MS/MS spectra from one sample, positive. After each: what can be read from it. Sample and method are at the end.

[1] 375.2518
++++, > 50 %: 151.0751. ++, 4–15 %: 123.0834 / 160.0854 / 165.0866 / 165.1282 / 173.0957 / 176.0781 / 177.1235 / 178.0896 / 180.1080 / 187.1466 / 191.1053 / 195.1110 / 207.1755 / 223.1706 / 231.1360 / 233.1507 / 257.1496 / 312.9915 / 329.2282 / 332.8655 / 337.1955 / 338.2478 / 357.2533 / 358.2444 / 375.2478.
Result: The ion is C23H35O4+. This scan alone may not settle the call. Eluted at 7.5 min.
Assigned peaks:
  151.0751 = C9H11O2+
  165.1282 = C11H17O+
  173.0957 = C12H13O+
  191.1053 = C12H15O2+
  207.1755 = C14H23O+
  223.1706 = C14H23O2+

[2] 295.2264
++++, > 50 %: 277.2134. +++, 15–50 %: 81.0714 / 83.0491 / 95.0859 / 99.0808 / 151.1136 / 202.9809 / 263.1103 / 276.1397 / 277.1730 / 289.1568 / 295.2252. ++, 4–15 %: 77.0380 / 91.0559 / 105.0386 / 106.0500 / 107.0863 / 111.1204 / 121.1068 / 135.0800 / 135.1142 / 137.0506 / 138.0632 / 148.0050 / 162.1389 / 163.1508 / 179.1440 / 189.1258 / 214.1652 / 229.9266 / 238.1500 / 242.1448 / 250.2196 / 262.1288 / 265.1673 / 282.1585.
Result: The ion is C18H31O3+. Eluted at 7.5 min.

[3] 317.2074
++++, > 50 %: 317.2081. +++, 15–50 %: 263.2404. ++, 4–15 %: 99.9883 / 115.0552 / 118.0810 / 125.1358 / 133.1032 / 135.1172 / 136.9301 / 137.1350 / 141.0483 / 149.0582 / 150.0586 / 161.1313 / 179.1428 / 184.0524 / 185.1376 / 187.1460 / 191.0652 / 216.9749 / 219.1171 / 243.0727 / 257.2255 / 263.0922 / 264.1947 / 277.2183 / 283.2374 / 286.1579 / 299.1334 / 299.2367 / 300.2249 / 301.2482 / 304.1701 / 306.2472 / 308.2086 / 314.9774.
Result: Best ion formula, uncertain: C18H30NaO3+. Another ion of the same compound would help confirm this. Eluted at 7.6 min.

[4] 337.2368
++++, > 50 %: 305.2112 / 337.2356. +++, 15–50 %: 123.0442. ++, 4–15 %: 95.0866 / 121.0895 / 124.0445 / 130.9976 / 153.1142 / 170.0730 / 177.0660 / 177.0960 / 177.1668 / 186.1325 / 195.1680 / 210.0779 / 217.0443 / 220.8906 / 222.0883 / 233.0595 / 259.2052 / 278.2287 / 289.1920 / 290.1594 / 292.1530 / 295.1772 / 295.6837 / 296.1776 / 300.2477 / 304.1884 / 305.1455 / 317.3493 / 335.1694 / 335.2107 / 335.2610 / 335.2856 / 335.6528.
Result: Best ion formula, uncertain: C20H33O4+. Eluted at 7.6 min.
Assigned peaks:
  95.0866 = C7H11+
  123.0442 = C7H7O2+
  259.2052 = C18H27O+ loss of C2H6O3
  305.2112 = C19H29O3+ loss of CH4O
  337.2356 = C20H33O4+ precursor

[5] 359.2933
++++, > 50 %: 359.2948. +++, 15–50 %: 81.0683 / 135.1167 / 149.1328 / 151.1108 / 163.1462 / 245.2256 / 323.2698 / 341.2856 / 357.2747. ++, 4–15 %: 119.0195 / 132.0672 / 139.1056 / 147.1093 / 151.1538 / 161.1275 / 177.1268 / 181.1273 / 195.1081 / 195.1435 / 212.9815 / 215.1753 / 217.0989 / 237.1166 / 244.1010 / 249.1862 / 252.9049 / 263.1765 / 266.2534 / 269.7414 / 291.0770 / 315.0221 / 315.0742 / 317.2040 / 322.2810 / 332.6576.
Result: Best ion formula, uncertain: C24H39O2+. Eluted at 7.6 min.

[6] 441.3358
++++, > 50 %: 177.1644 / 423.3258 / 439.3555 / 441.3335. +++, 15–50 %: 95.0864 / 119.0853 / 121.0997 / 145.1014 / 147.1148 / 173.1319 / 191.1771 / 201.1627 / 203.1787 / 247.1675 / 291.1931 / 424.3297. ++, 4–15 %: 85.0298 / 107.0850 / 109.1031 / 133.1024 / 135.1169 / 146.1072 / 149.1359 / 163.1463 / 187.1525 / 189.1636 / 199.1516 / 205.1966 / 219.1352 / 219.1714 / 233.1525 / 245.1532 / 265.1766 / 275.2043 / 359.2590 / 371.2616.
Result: Best ion formula, uncertain: C29H45O3+. Eluted at 7.6 min.
Assigned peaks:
  95.0864 = C7H11+
  107.0850 = C8H11+
  119.0853 = C9H11+
  133.1024 = C10H13+
  135.1169 = C10H15+
  145.1014 = C11H13+
  173.1319 = C13H17+
  177.1644 = C13H21+
  189.1636 = C14H21+
  201.1627 = C15H21+
  203.1787 = C15H23+
  205.1966 = C15H25+
  233.1525 = C15H21O2+
  245.1532 = C16H21O2+
  247.1675 = C16H23O2+
  359.2590 = C23H35O3+ loss of C6H10
  423.3258 = C29H43O2+ loss of H2O
  441.3335 = C29H45O3+ precursor

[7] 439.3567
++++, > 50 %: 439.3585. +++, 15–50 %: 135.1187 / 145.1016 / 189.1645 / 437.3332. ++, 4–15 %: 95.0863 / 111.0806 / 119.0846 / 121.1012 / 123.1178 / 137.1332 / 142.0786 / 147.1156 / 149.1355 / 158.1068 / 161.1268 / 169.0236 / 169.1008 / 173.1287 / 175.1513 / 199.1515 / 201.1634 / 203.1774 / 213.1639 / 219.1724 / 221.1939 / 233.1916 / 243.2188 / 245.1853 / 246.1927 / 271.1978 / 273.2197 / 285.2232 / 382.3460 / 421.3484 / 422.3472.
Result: The ion is C30H47O2+. Eluted at 7.7 min.

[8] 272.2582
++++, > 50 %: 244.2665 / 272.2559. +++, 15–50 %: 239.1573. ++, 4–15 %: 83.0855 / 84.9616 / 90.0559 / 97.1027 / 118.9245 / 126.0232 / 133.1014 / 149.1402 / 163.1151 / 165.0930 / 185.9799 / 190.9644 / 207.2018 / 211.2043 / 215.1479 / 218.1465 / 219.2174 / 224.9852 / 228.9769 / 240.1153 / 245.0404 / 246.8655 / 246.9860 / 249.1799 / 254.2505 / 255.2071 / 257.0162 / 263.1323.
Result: Fragments with one fitting formula: 90.0559 C3H8NO2+, 83.0855 C6H11+. Eluted at 7.7 min.

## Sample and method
Sample origin: Mus musculus
Instrument: maXis
Preparation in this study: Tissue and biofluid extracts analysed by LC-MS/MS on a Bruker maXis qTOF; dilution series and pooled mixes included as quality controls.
Sample: material: cecum
Study: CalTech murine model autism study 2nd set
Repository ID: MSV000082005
